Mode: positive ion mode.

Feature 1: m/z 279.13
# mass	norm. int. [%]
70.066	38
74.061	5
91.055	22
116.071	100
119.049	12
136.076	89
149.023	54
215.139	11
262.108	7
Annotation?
By mass alone: 136.076 C8H10NO+, 116.071 C5H10NO2+, 74.061 C3H8NO+. Retention 0.8 min.

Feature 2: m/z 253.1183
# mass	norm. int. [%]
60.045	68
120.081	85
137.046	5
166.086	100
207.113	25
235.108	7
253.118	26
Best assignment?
By mass alone: 120.081 C8H10N+. Retention 0.8 min.

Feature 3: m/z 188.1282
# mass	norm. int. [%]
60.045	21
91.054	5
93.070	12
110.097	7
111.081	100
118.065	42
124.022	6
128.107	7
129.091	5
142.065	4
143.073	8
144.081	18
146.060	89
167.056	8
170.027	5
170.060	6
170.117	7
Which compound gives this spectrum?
By mass alone: 170.117 C9H16NO2+, 129.091 C7H13O2+, 128.107 C7H14NO+, 111.081 C7H11O+, 110.097 C7H12N+. Retention 0.8 min.

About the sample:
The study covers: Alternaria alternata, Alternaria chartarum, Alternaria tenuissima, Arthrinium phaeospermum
Mass spectrometer: Q Exactive Plus
Preparation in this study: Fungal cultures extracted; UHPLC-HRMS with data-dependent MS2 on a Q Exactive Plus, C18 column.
Method: UHPLC-HRMS ddMS2 C18 Q Exactive Plus
Title: environmental fungi dataset 01
